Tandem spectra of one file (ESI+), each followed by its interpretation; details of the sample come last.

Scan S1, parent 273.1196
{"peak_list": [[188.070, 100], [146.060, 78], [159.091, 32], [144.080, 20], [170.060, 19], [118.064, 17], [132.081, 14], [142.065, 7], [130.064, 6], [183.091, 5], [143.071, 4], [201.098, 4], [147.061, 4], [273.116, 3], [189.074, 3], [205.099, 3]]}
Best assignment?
C13H18N2NaO3+; most likely C13H18N2O3 as [M+Na]+. No structure assigned. Another ion of the same compound would help confirm this. (p = 0.81). It comes off at 2.1 min.
Annotated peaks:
201.098 = C10H14N2NaO+ (C3H4O2 lost)
188.070 = C11H10NO2+ (C2H8NNaO lost)
183.091 = C12H11N2+ (CH7NaO3 lost)
170.060 = C11H8NO+ (C2H10NNaO2 lost)
159.091 = C10H11N2+ (C3H7NaO3 lost)
146.060 = C9H8NO+ (C4H10NNaO2 lost)
144.080 = C10H10N+ (C3H8NNaO3 lost)
143.071 = C7H11O3+ (C6H7N2Na lost)
142.065 = C10H8N+ (C3H10NNaO3 lost)
132.081 = C9H10N+ (C4H8NNaO3 lost)
130.064 = C9H8N+ (C4H10NNaO3 lost)
118.064 = C8H8N+ (C5H10NNaO3 lost)

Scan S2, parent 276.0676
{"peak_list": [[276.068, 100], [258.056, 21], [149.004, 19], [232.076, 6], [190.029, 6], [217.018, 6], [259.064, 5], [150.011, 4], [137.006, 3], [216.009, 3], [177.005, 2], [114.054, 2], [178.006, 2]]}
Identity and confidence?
C14H14NO3S+; most likely C14H13NO3S as [M+H]+. No structure assigned. (p = 0.80). It comes off at 1.2 min.
Annotated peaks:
276.068 = C14H14NO3S+ (precursor)
258.056 = C14H12NO2S+ (H2O lost)
232.076 = C13H14NOS+ (CO2 lost)
216.009 = C11H6NO2S+ (C3H8O lost)
149.004 = C8H5OS+ (C6H9NO2 lost)
137.006 = C7H5OS+ (C7H9NO2 lost)
114.054 = C5H8NO2+ (C9H6OS lost)

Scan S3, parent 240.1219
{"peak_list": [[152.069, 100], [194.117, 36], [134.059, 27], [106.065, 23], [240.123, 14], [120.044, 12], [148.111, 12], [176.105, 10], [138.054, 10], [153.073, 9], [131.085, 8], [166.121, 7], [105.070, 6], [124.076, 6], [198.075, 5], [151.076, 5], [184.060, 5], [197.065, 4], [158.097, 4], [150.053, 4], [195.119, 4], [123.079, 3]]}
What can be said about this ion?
C12H18NO4+; most likely C12H17NO4 as [M+H]+. No structure assigned. A better scan would help confirm this. (p = 0.88). It comes off at 3.0 min.
Ranked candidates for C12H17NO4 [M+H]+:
CC1=C(C(=O)O)C(C(C)C)C(C(=O)O)=C(C)N1 (14%)
CCCC1C(C(=O)O)=C(C)NC(C)=C1C(=O)O (9%)
something else (77%)
Annotated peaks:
240.123 = C12H18NO4+ (precursor)
198.075 = C9H12NO4+ (C3H6 lost)
194.117 = C11H16NO2+ (CH2O2 lost)
184.060 = C8H10NO4+ (C4H8 lost)
176.105 = C11H14NO+ (CH2O2 + H2O lost)
166.121 = C10H16NO+ (C2H2O3 lost)
158.097 = C11H12N+ (CH6O4 lost)
152.069 = C8H10NO2+ (C4H8O2 lost)
151.076 = C9H11O2+ (C3H7NO2 lost)
148.111 = C10H14N+ (C2H4O4 lost)
138.054 = C7H8NO2+ (C5H10O2 lost)
134.059 = C8H8NO+ (C4H10O3 lost)
131.085 = C10H11+ (C2H7NO4 lost)
124.076 = C7H10NO+ (C5H8O3 lost)
120.044 = C7H6NO+ (C5H12O3 lost)
106.065 = C7H8N+ (C5H10O4 lost)
105.070 = C8H9+ (C4H9NO4 lost)

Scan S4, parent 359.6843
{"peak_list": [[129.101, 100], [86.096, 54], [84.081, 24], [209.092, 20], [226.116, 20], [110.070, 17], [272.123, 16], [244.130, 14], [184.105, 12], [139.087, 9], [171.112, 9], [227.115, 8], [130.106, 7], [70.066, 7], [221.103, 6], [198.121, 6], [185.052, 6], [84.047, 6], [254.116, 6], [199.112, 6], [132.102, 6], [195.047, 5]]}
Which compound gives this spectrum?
Fragments with one fitting formula: 139.087 C7H11N2O+, 132.102 C6H14NO2+, 86.096 C5H12N+, 84.081 C5H10N+, 70.066 C4H8N+. Possible markers: 86.096 (leucine or isoleucine immonium), 84.081 (lysine or pipecolate immonium). It comes off at 2.8 min.

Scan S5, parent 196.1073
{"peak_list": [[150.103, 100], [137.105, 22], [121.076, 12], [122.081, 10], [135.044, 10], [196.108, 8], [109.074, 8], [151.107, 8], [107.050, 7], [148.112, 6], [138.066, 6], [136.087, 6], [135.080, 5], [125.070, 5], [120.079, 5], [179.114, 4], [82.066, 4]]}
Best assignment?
Tentative composition C9H14N3O2+. (p = 0.63). It comes off at 0.8 min.
Annotated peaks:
196.108 = C9H14N3O2+ (precursor)
150.103 = C8H12N3+ (CH2O2 lost)
138.066 = C6H8N3O+ (C3H6O lost)
136.087 = C7H10N3+ (C2H4O2 lost)
135.044 = C8H7O2+ (CH7N3 lost)
125.070 = C6H9N2O+ (C3H5NO lost)
121.076 = C7H9N2+ (C2H5NO2 lost)
120.079 = C8H10N+ (CH4N2O2 lost)
82.066 = C5H8N+ (C4H6N2O2 lost)

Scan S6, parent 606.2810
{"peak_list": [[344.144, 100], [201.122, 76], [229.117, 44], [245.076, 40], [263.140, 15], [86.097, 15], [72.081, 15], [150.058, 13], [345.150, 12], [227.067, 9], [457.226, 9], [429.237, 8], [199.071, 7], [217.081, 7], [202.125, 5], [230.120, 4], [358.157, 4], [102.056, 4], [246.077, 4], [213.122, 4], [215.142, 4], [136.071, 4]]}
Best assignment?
Fragments with one fitting formula: 86.097 C5H12N+, 72.081 C4H10N+. It comes off at 3.5 min.

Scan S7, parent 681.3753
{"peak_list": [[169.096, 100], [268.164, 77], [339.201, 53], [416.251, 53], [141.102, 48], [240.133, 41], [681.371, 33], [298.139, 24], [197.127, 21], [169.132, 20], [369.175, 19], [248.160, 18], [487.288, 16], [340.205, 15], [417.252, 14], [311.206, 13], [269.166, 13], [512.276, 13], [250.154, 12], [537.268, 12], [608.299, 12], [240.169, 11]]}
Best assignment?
Unknown. It comes off at 3.2 min.

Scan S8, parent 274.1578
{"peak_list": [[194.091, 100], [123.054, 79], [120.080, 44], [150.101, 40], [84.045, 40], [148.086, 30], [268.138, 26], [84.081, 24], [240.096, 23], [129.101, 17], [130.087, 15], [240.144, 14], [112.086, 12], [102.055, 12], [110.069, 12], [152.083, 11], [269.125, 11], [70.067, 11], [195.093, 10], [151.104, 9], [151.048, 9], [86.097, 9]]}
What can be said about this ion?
Fragments with one fitting formula: 130.087 C6H12NO2+, 120.080 C8H10N+, 102.055 C4H8NO2+, 86.097 C5H12N+, 84.081 C5H10N+, 84.045 C4H6NO+. Possible markers: 120.080 (phenylalanine immonium), 84.081 (lysine or pipecolate immonium), 84.045 (glutamate or glutamine fragment). It comes off at 0.4 min.

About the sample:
Source given for the study: food metagenome
MS platform: maXis
Study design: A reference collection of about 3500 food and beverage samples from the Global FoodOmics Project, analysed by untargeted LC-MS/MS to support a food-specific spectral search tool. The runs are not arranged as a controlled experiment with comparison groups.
Sample: method: C18 RP-UHPLC, Bruker maXis Impact Q-TOF, positive mode LC-MS/MS; material: food and beverage; extract: ethanol
Study: Global Foodomics dataset 3500
Tags: food
Accession: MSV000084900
